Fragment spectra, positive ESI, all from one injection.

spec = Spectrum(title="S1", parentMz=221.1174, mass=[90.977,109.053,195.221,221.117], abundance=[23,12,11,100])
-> Best ion formula, uncertain: C13H17O3+. May be an in-source fragment. Observed at 1716 s. Energy setting: 21.

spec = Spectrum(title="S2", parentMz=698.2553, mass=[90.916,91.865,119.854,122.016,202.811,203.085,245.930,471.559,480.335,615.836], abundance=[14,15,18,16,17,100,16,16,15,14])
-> Likely siloxane background ion. This scan alone may not settle the call. Confidence 0.93. Observed at 1716 s. Energy setting: 21.

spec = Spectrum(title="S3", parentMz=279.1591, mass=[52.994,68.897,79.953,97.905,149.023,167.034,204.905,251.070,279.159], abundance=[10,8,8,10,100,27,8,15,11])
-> Ion C16H23O4+, likely [M+H]+ of C16H22O4; structure open. This scan alone may not settle the call. Confidence 0.73. Observed at 1717 s. Energy setting: 21.
Ranked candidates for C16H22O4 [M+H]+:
- Octyl hydrogen phthalate, CCCCCCCCOC(=O)c1ccccc1C(=O)O, p=26%
- O=C1CCC2(CC1)OOC1(O2)C2CC3CC(C2)CC1C3, p=6%
- Diisobutyl phthalate, CC(C)COC(=O)c1ccccc1C(=O)OCC(C)C, p=4%
- other, p=64%
Peak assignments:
- 279.159 = precursor
- 167.034 = C8H7O4+
- 149.023 = C8H5O3+

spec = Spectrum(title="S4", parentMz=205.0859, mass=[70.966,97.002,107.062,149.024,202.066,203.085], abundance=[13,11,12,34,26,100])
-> Best ion formula, uncertain: C12H13O3+. This scan alone may not settle the call. Observed at 1714 s. Energy setting: 21.

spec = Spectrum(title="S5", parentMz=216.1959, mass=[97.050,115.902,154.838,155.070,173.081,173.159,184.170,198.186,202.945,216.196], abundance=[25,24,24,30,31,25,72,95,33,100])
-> Composition C12H26NO2+; not identified further. This scan alone may not settle the call. Observed at 1714 s. Energy setting: 21.

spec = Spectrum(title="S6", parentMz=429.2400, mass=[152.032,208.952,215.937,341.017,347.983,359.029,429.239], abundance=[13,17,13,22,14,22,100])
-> Likely siloxane background ion. This scan alone may not settle the call. Confidence 0.93. Observed at 1717 s. Energy setting: 21.

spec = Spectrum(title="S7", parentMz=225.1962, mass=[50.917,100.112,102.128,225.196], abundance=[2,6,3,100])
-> Ion C13H25N2O+, likely [M+H]+ of C13H24N2O; structure open. Confidence 0.71. Observed at 1719 s. Energy setting: 21.
Ranked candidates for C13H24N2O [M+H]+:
- Dicyclohexylurea, O=C(NC1CCCCC1)NC1CCCCC1, p=36%
- other, p=64%
Peak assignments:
- 225.196 = precursor
- 102.128 = C6H16N+
- 100.112 = C6H14N+

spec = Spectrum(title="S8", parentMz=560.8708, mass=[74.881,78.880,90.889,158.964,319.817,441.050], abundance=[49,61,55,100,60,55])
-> Likely inorganic or metal-containing ion. Confidence 0.65. Observed at 1714 s. Energy setting: 21.

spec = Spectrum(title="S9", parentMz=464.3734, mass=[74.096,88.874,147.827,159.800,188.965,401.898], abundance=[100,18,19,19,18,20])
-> Best ion formula, uncertain: C28H50NO4+. Confidence 0.68. Observed at 1718 s. Energy setting: 21.
Peak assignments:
- 74.096 = C4H12N+

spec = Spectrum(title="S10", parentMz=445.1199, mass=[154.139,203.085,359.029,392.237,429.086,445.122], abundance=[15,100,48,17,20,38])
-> Likely siloxane background ion. This scan alone may not settle the call. Confidence 0.93. Observed at 1714 s. Energy setting: 21.

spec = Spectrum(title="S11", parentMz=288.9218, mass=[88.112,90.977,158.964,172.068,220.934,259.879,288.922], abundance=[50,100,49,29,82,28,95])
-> Likely inorganic or metal-containing ion. Confidence 0.80. Observed at 1716 s. Energy setting: 21.

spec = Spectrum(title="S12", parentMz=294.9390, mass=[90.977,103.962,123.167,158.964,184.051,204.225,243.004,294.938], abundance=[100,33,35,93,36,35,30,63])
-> Reads as salt cluster ion (C4O4F6Na3+). This scan alone may not settle the call. Confidence 0.94. Observed at 1715 s. Energy setting: 21.

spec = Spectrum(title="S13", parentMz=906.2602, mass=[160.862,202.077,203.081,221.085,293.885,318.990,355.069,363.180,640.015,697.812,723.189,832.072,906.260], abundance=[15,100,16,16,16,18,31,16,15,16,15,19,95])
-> Likely siloxane background ion. This scan alone may not settle the call. Confidence 0.93. Observed at 1713 s. Energy setting: 21.

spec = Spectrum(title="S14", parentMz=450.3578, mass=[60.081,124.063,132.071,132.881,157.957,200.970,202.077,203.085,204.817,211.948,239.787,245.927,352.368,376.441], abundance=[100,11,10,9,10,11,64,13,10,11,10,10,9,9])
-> Best ion formula, uncertain: C27H48NO4+. This scan alone may not settle the call. Observed at 1713 s. Energy setting: 21.

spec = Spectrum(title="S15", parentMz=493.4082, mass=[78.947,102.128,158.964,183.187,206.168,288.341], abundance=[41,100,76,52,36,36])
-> Best ion formula, uncertain: C30H54NO4+. The selected precursor is its M+1 isotope peak. Observed at 1717 s. Energy setting: 21.

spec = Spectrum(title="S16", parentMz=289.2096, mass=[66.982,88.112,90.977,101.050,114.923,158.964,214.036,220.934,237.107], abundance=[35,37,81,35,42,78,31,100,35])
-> Likely inorganic or metal-containing ion. Confidence 0.80. The spectrum may be mixed. Observed at 1714 s. Energy setting: 21.

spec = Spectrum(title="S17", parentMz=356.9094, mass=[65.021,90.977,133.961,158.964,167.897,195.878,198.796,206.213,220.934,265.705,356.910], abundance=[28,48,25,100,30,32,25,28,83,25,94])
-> Likely inorganic or metal-containing ion. Confidence 0.65. Observed at 1718 s. Energy setting: 21.

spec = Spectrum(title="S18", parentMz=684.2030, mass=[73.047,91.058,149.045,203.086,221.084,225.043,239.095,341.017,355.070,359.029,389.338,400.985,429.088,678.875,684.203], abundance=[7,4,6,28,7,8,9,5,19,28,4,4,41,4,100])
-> Likely siloxane background ion. Confidence 0.95. Observed at 1718 s. Energy setting: 21.

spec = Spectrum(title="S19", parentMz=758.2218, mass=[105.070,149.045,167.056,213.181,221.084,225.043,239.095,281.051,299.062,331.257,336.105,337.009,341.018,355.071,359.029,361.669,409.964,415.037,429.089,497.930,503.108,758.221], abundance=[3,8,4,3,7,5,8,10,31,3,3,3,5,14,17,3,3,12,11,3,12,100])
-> No annotation. Observed at 1716 s. Energy setting: 21.

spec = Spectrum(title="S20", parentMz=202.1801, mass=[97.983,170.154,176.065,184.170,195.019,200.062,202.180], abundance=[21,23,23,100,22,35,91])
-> Composition C11H24NO2+; not identified further. This scan alone may not settle the call. Confidence 0.98. Observed at 1716 s. Energy setting: 21.
Ranked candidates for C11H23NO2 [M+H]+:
- 11-aminoundecanoicacid, NCCCCCCCCCCC(=O)O, p=27%
- other, p=73%
Peak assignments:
- 202.180 = precursor
- 184.170 = C11H22NO+ loss of H2O
- 170.154 = C10H20NO+ loss of CH4O

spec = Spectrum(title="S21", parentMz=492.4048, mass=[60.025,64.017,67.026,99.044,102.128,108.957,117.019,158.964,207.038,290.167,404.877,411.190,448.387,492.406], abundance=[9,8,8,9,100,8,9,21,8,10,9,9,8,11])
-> [M+H]+ of C30H53NO4; a weak lead is CCCCCCNC(=O)CCC(C)C1CCC2C3C(O)CC4CC(O)CCC4(C)C3CC(O)C12C or something close to it. This scan alone may not settle the call. Confidence 0.67. Observed at 1717 s. Energy setting: 21.
Ranked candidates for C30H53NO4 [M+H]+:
- CCCCCCNC(=O)CCC(C)C1CCC2C3C(O)CC4CC(O)CCC4(C)C3CC(O)C12C, p=36%
- CCCCCCNC(=O)CCC(C)C1CCC2C3C(O)C(O)C4CC(O)CCC4(C)C3CCC12C (in silico), p=5%
- other, p=59%
Peak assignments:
- 492.406 = precursor
- 102.128 = C6H16N+
- 99.044 = C5H7O2+
- 64.017 = C4H2N+

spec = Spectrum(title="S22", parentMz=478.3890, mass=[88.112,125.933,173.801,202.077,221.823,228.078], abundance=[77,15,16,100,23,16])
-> Best ion formula, uncertain: C29H52NO4+. This scan alone may not settle the call. Observed at 1713 s. Energy setting: 21.

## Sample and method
Species: Homo sapiens; human cytomegalovirus
Instrument: Thermo Orbitrap Exploris 240
Preparation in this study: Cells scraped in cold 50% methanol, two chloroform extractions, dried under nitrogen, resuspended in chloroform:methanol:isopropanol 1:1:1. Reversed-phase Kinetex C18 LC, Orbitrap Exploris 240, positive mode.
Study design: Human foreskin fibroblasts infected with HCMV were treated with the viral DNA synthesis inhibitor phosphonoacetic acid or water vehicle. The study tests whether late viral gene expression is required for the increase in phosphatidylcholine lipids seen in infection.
Material: cultured primary fibroblast cells
Method: positive mode, reversed phase C18
Time: 72 hours post infection
Strain: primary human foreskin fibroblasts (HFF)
Treatment: HCMV infection with vehicle (water)
Data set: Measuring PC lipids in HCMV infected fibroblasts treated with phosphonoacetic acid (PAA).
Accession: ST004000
